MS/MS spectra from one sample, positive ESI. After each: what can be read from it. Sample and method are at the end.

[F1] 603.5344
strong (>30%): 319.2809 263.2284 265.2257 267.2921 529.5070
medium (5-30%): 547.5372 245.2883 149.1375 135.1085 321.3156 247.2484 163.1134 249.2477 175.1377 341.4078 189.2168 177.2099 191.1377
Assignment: The ion is C39H71O4+. A better scan would help confirm this. Observed at 48.7 min.

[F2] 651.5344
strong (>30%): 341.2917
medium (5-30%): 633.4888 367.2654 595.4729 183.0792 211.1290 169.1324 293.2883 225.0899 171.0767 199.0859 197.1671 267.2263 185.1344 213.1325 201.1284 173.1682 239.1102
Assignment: The ion is C43H71O4+. A better scan would help confirm this. Some main peaks are unassigned, so the spectrum may be mixed. Observed at 48.7 min.

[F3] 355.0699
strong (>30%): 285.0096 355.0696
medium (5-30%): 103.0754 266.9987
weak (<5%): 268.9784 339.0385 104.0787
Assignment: Likely siloxane background ion. Observed at 48.7 min.

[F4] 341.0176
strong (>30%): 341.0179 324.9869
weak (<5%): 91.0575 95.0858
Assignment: Formula candidates: C14H14ClN2O2S2+ (87% of fragment height). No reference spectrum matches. Observed at 49.6 min.

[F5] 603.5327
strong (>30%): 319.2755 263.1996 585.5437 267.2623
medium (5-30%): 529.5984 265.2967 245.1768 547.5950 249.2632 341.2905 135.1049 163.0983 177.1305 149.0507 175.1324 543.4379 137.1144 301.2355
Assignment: Tentative composition C39H71O4+. Observed at 49.8 min.

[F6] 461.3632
strong (>30%): 149.0232 [C8H5O3+]
medium (5-30%): 184.0731 [C9H12O4+•]
weak (<5%): 225.1002 447.3332 274.0419 255.1199 192.0617
Assignment: C29H49O4+; most likely C29H48O4 as [M+H]+. No structure assigned. Class: Benzene and substituted derivatives. Observed at 49.9 min.
Candidates for C29H48O4 [M+H]+, with the chance of each: 1-O-decyl 2-O-undecyl benzene-1,2-dicarboxylate, CCCCCCCCCCCOC(=O)c1ccccc1C(=O)OCCCCCCCCCC, p=0.23; 2-henicosoxycarbonylbenzoic acid, CCCCCCCCCCCCCCCCCCCCCOC(=O)c1ccccc1C(=O)O, p=0.11; other, p=0.66

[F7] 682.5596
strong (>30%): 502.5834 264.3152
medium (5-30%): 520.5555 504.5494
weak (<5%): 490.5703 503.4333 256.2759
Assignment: The ion is C40H76NO7+. A better scan would help confirm this. Some main peaks are unassigned, so the spectrum may be mixed. Observed at 50.6 min.

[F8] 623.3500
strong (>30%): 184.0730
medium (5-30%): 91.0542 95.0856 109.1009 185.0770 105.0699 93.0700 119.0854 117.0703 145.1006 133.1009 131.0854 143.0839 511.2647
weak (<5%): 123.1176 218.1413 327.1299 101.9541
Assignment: Low-mass fragments fit 145.1006 C11H13+, 133.1009 C10H13+, 131.0854 C10H11+, 119.0854 C9H11+, 117.0703 C9H9+, 109.1009 C8H13+, 105.0699 C8H9+, 95.0856 C7H11+, 93.0700 C7H9+, 91.0542 C7H7+. No formula scored well. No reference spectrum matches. Observed at 50.7 min.

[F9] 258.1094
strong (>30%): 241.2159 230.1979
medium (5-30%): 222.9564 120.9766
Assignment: Tentative composition C8H21NO6P+. Some main peaks are unassigned, so the spectrum may be mixed. Observed at 50.9 min.

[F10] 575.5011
strong (>30%): 95.0856 [C7H11+] 575.5031 [C37H67O4+ (precursor)] 109.1013 [C8H13+] 123.1168 [C9H15+]
medium (5-30%): 97.1013 [C7H13+] 121.1012 [C9H13+] 263.2368 [C18H31O+] 93.0700 [C7H9+] 135.1169 [C10H15+] 137.1324 [C10H17+] 107.0856 [C8H11+] 239.2368 [C16H31O+] 133.1012 [C10H13+] 161.1323 [C12H17+] 147.1168 [C11H15+] 175.1480 [C13H19+] 149.1324 [C11H17+] 163.1480 [C12H19+]
Assignment: Tentative composition C37H67O4+. Observed at 52.6 min.

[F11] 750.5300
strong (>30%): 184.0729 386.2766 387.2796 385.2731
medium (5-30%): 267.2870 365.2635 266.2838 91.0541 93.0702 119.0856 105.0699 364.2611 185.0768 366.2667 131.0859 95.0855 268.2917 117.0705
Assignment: Low-mass fragments fit 131.0859 C10H11+, 119.0856 C9H11+, 117.0705 C9H9+, 105.0699 C8H9+, 95.0855 C7H11+, 93.0702 C7H9+, 91.0541 C7H7+. No formula scored well. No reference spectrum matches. Observed at 53.3 min.

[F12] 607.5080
strong (>30%): 95.0856 [C7H11+] 279.2679 [C19H35O+] 495.2666 93.0699 [C7H9+] 121.1011 [C9H13+] 109.1012 [C8H13+] 107.0856 [C8H11+] 91.0544 [C7H7+] 97.0649 [C6H9O+] 439.2029 135.1167 [C10H15+] 97.1013 [C7H13+]
medium (5-30%): 105.0699 [C8H9+] 131.0854 [C10H11+] 119.0855 [C9H11+] 607.5041 [C41H67O3+ (precursor)] 117.0701 [C9H9+] 123.1166 [C9H15+]
Assignment: Tentative composition C41H67O3+. Observed at 53.4 min.

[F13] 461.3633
strong (>30%): 149.0232 [C8H5O3+]
weak (<5%): 184.0707 167.0345 109.1014 248.8288
Assignment: [M+H]+ of C29H48O4; a weak lead is 1-O-decyl 2-O-(9-methyldecyl) benzene-1,2-dicarboxylate, CCCCCCCCCCOC(=O)c1ccccc1C(=O)OCCCCCCCCC(C)C or something close to it. Class: Benzene and substituted derivatives. Observed at 53.8 min.
Candidates for C29H48O4 [M+H]+, with the chance of each: 1-O-decyl 2-O-undecyl benzene-1,2-dicarboxylate, CCCCCCCCCCCOC(=O)c1ccccc1C(=O)OCCCCCCCCCC, p=0.25; CCCCCCCCCCCCCCOC(=O)c1ccccc1C(=O)OC(C(C)C)C(C)C, p=0.04; 2-O-heptan-2-yl 1-O-tetradecyl benzene-1,2-dicarboxylate, CCCCCCCCCCCCCCOC(=O)c1ccccc1C(=O)OC(C)CCCCC, p=0.03; 1-O-decyl 2-O-(9-methyldecyl) benzene-1,2-dicarboxylate, CCCCCCCCCCOC(=O)c1ccccc1C(=O)OCCCCCCCCC(C)C, p=0.03; other, p=0.65

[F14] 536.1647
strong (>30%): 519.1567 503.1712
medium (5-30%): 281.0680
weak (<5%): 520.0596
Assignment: Likely siloxane background ion. A better scan would help confirm this. Observed at 53.8 min.

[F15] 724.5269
strong (>30%): 364.2161 [C21H33O3P+•] 361.2825
medium (5-30%): 706.5505 364.9000
Assignment: The ion is C41H75NO7P+. Class: Glycerophospholipids. A better scan would help confirm this. Observed at 54.0 min.

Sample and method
Organism or sample type: Mus musculus
Acquired on: LTQ Orbitrap Velos
Method: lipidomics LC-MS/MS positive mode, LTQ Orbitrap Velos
Material: lung
Time: 7 days
Title: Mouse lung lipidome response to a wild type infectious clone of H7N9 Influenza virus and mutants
Tags: omics, lipidomics, H7N9
